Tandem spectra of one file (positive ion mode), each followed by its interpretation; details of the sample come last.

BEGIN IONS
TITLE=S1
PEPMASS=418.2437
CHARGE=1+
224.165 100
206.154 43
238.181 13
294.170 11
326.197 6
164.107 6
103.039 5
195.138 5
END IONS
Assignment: Peaks explained: 224.165 C13H22NO2+, 206.154 C13H20NO+. Ion formula probably C20H36NO8+. Confidence 0.74. Observed at 482 s.

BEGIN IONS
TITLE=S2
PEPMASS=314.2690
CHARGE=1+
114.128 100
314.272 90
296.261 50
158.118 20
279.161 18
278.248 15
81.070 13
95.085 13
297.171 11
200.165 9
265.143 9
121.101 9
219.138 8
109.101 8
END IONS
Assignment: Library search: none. No formula scored well. Losses from the precursor: 2 H2O to 278.248. Low-mass fragments fit 158.118 C8H16NO2+, 114.128 C7H16N+, 109.101 C8H13+, 95.085 C7H11+, 81.070 C6H9+. Observed at 482 s.

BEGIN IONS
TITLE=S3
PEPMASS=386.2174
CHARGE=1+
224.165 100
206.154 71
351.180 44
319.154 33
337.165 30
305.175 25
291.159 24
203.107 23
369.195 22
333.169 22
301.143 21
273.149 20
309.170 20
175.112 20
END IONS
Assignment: Assigned ions: 224.165 C13H22NO2+, 206.154 C13H20NO+. C19H32NO7+; most likely C19H31NO7 as [M+H]+. No structure assigned. Confidence 0.88. Observed at 483 s.

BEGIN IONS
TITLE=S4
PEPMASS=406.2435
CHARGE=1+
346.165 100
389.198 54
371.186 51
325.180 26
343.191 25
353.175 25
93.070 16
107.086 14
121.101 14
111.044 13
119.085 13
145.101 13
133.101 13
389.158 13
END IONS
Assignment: Ion formula C19H36NO8+; adduct and structure open. A better scan would help confirm this. Observed at 486 s.

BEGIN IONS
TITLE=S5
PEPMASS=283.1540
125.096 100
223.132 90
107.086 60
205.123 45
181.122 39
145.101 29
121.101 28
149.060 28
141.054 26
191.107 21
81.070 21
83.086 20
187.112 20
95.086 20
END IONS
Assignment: Fragment formulas: 223.132 C13H19O3+, 125.096 C8H13O+, 107.086 C8H11+. C15H23O5+; most likely C15H22O5 as [M+H]+. No structure assigned. Confidence 0.85. Observed at 487 s.

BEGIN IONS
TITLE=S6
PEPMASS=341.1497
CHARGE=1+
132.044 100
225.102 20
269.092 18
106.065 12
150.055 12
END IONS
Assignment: Fragment formulas: 269.092 C15H13N2O3+, 225.102 C14H13N2O+, 150.055 C8H8NO2+, 132.044 C8H6NO+, 106.065 C7H8N+. Ion formula probably C19H21N2O4+. Confidence 0.82. Observed at 488 s.

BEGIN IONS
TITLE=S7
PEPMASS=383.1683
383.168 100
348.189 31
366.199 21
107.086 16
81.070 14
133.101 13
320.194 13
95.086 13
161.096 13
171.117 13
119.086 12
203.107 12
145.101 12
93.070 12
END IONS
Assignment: C17H28NaO8+; most likely C17H28O8 as [M+Na]+. No structure assigned. Another ion of the same compound would help confirm this. Confidence 0.90. Observed at 489 s.

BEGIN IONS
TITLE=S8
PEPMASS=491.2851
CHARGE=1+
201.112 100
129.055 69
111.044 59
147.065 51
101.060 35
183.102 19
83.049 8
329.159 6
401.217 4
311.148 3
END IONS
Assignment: Fragment formulas: 201.112 C10H17O4+, 183.102 C10H15O3+, 147.065 C6H11O4+, 129.055 C6H9O3+, 111.044 C6H7O2+, 101.060 C5H9O2+. Likely O=C(CCCCC(=O)OCCCCOC(=O)CCCCC(=O)OCCCCO)OCCCCO (C24H42O10, [M+H]+). Likely class: Carboxylic acids and derivatives. Confidence 0.71. Observed at 490 s.
Possible structures for C24H42O10 [M+H]+ (probability): O=C(CCCCC(=O)OCCCCOC(=O)CCCCC(=O)OCCCCO)OCCCCO (0.71); none of these (0.29)

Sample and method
Source given for the study: environmental samples
Mass spectrometer: Q Exactive
Study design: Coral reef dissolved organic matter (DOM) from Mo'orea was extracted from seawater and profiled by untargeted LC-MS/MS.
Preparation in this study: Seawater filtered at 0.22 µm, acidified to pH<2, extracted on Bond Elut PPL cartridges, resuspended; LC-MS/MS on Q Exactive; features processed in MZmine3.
Setting: coral reef, Mo'orea
Material: seawater DOM (PPL extract)
Method: Q Exactive LC-MS/MS, PPL extract
Study: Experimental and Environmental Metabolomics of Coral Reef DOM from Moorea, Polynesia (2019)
